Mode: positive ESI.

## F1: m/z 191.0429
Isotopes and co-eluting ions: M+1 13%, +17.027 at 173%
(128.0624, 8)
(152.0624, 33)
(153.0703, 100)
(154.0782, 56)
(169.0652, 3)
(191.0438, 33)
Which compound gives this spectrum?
Composition C12H10Cl+; not identified further. The selected precursor is its M+2 isotope peak. Confidence 0.95. Eluted at 2.1 min. Energy setting: 53.

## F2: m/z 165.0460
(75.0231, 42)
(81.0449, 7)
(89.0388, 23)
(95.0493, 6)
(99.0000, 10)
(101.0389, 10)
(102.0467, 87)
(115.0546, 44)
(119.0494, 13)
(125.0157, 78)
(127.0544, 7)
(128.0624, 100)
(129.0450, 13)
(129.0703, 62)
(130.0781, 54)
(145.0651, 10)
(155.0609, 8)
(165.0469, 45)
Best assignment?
Precursor loses HCl to 129.0703. No formula scored well. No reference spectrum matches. The spectrum may be mixed. Eluted at 1.9 min. Energy setting: 53.

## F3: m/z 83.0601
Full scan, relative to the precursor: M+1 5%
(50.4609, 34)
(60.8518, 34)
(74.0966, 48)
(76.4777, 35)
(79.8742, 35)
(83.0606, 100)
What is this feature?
Composition C4H7N2+; not identified further. A better scan would help confirm this. Some main peaks are unassigned, so the spectrum may be mixed. Eluted at 1.9 min. Energy setting: 53.

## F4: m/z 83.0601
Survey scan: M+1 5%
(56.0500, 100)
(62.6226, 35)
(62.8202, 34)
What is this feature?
Precursor loses HCN to 56.0500. Likely formula C4H6N2 ([M+H]+, ion C4H7N2+). A better scan would help confirm this. Confidence 0.71. Eluted at 1.9 min. Energy setting: 53.
Structure candidates for C4H6N2 [M+H]+, most likely first: Fomepizole, Cc1cn[nH]c1, p=36%; 1-Methylimidazole, Cn1ccnc1, p=10%; 4-methylimidazole, Cc1cnc[nH]1, p=5%; something else, p=49%

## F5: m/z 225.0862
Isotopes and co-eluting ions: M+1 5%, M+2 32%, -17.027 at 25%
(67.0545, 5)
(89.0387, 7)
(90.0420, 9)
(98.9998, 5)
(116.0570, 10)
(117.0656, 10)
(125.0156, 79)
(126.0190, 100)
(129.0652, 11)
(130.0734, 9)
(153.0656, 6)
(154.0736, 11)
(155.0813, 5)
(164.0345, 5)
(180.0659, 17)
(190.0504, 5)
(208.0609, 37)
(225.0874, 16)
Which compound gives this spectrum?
Precursor loses NH3 to 208.0609, CH3NO to 180.0659. Composition C12H15ClNO+; not identified further. The selected precursor is its M+1 isotope peak. Eluted at 2.0 min. Energy setting: 53.

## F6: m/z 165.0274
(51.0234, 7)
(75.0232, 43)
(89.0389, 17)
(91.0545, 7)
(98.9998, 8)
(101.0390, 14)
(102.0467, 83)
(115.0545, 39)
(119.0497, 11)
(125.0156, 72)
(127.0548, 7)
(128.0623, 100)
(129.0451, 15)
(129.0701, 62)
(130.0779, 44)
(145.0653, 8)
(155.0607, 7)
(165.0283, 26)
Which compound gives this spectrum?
Likely formula C10H7Cl ([M+H]+, ion C10H8Cl+). The selected precursor is its M+2 isotope peak. Confidence 0.84. The spectrum may be mixed. Eluted at 2.0 min. Energy setting: 53.

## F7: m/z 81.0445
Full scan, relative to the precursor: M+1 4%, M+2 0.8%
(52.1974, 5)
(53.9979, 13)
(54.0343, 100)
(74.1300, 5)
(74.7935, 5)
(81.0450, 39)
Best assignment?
Precursor loses HCN to 54.0343. Likely formula C4H4N2 ([M+H]+, ion C4H5N2+). Confidence 0.88. Eluted at 1.9 min. Energy setting: 53.
Structure candidates for C4H4N2 [M+H]+, most likely first: Pyrimidine, c1cncnc1, p=29%; Pyridazine, c1ccnnc1, p=7%; Pyrazine, c1cnccn1, p=7%; something else, p=57%

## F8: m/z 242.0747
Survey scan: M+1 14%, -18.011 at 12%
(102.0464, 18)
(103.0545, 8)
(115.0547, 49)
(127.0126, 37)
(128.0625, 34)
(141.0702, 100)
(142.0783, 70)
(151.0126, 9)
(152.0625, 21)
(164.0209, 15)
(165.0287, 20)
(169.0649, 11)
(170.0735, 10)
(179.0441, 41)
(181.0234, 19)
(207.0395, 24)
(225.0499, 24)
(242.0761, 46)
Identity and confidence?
Precursor loses NH3 to 225.0499, H2O + NH3 to 207.0395. [M+H]+ of C12H14ClNO2; best candidate, uncertain: Hydroxynorketamine, NC1(c2ccccc2Cl)CCCC(O)C1=O. The selected precursor is its M+2 isotope peak. Confidence 0.56. Eluted at 1.9 min. Energy setting: 53.

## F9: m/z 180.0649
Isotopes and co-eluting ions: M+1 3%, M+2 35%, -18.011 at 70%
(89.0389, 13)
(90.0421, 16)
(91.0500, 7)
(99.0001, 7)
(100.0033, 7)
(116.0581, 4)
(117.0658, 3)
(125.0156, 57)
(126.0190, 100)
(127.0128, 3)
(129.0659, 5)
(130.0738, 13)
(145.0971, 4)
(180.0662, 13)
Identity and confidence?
Composition C11H12Cl+; not identified further. The selected precursor is its M+1 isotope peak. Eluted at 1.9 min. Energy setting: 53.

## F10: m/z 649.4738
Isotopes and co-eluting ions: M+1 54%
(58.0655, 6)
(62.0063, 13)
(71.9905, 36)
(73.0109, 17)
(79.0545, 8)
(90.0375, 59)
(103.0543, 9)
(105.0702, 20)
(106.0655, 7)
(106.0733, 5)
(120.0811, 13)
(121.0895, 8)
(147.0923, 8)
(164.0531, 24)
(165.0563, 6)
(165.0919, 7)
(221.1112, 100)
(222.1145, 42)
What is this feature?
No formula scored well. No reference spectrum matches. Eluted at 1.9 min. Energy setting: 53.

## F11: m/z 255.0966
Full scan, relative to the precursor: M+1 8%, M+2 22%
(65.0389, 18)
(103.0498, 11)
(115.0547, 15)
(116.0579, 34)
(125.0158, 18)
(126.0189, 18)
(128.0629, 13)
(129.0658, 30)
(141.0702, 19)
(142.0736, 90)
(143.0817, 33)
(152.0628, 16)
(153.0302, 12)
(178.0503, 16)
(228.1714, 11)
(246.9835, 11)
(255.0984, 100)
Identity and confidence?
Ion formula probably C13H17ClNO2+. The selected precursor is its M+1 isotope peak. Eluted at 2.0 min. Energy setting: 53.

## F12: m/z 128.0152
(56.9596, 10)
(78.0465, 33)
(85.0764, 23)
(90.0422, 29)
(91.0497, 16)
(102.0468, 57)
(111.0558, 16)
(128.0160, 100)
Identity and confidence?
No formula scored well. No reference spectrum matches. The spectrum may be mixed. Eluted at 2.0 min. Energy setting: 53.

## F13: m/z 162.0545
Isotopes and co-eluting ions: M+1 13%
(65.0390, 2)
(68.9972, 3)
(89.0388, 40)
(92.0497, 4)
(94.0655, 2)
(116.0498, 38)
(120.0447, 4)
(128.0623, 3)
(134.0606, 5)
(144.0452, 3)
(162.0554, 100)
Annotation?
Precursor loses CO to 134.0606, CH2O2 to 116.0498. Fragment formulas: 134.0606 C8H8NO+, 116.0498 C8H6N+, 89.0388 C7H5+. [M+H]+ of C9H7NO2; best candidate, uncertain: 2,4-Quinolinediol, Oc1cc(O)c2ccccc2n1. Confidence 0.62. Eluted at 1.9 min. Energy setting: 53.
Structure candidates for C9H7NO2 [M+H]+, most likely first: 2,4-Quinolinediol, Oc1cc(O)c2ccccc2n1, p=62%; 2,8-Quinolinediol, O=c1ccc2cccc(O)c2[nH]1, p=4%; something else, p=34%

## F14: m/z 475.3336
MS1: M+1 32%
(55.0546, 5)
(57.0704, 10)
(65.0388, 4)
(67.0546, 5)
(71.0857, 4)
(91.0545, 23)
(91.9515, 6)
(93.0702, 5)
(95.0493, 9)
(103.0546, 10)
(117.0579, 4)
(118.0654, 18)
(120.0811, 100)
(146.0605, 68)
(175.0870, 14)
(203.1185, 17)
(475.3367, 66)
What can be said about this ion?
No formula scored well. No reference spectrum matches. Eluted at 1.9 min. Energy setting: 53.

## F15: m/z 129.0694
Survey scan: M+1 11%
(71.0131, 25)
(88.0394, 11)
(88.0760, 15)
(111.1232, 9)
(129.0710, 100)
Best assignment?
Ion formula probably C10H9+. A better scan would help confirm this. Eluted at 2.1 min. Energy setting: 53.

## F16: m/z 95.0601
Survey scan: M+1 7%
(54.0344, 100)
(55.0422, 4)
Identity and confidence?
Composition C5H7N2+; not identified further. Confidence 1.00. Eluted at 2.0 min. Energy setting: 53.

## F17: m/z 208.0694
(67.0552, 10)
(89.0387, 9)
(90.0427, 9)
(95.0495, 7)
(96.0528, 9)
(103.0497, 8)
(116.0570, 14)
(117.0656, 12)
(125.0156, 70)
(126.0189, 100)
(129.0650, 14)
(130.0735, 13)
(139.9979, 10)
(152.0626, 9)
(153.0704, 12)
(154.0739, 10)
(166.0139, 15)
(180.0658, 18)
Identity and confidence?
No formula scored well. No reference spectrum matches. The spectrum may be mixed. Eluted at 1.9 min. Energy setting: 53.

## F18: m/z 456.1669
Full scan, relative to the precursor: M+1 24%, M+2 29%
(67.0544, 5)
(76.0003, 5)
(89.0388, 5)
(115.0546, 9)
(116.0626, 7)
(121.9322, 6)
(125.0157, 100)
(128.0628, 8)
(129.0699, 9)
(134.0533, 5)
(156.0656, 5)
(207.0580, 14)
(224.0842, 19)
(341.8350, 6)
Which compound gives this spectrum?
No formula scored well. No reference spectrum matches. Eluted at 1.9 min. Energy setting: 53.

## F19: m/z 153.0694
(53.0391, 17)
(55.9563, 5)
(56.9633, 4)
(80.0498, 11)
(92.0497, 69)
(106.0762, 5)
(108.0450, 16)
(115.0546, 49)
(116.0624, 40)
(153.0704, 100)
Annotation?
Ion formula probably C12H9+. The spectrum may be mixed. Eluted at 2.0 min. Energy setting: 53.

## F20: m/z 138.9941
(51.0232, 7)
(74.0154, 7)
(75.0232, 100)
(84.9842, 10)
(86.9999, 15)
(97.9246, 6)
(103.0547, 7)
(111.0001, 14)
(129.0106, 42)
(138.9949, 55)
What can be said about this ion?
Precursor loses CO to 111.0001. Ion formula probably C7H4ClO+. Confidence 0.87. Eluted at 2.1 min. Energy setting: 53.

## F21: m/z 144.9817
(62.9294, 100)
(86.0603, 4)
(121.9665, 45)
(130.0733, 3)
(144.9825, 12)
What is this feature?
Reads as inorganic or metal-containing ion. A better scan would help confirm this. Confidence 0.78. Eluted at 2.1 min. Energy setting: 53.

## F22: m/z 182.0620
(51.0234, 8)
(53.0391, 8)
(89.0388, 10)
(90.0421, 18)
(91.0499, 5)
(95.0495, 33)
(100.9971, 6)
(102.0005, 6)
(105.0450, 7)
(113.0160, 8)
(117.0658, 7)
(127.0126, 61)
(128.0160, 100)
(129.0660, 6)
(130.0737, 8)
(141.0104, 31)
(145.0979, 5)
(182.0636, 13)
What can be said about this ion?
No formula scored well. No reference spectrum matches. Eluted at 2.0 min. Energy setting: 53.

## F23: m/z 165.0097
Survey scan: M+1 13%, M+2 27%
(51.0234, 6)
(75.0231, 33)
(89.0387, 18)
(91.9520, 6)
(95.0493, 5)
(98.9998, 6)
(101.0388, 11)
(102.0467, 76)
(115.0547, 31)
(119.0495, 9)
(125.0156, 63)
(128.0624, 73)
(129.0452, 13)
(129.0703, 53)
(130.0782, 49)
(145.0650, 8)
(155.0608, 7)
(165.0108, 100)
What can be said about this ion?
Ion formula probably C9H6ClO+. The call may need more than this one scan. Eluted at 1.9 min. Energy setting: 53.

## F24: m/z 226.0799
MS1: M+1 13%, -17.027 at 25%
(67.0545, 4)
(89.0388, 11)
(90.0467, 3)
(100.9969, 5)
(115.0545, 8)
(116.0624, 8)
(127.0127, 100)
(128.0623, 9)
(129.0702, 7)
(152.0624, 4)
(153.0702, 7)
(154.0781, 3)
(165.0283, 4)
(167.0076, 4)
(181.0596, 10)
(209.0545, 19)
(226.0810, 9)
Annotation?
Precursor loses NH3 to 209.0545. Composition C12H15ClNO+; not identified further. The selected precursor is its M+2 isotope peak. Eluted at 2.0 min. Energy setting: 53.

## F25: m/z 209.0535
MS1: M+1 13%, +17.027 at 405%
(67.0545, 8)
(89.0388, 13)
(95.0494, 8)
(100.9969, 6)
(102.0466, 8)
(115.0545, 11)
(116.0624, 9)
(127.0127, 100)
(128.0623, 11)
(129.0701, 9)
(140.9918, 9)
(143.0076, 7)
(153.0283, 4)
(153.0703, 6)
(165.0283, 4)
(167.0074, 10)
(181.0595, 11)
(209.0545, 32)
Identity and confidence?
Precursor loses CO to 181.0595, C3H6 to 167.0074. Composition C12H12ClO+; not identified further. The selected precursor is its M+2 isotope peak. Eluted at 2.1 min. Energy setting: 53.

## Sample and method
Sample origin: Rattus norvegicus
MS platform: Thermo Q Exactive Orbitrap
Health: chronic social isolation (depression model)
Treatment: vehicle (saline)
Material: serum
Time: 3 weeks treatment
This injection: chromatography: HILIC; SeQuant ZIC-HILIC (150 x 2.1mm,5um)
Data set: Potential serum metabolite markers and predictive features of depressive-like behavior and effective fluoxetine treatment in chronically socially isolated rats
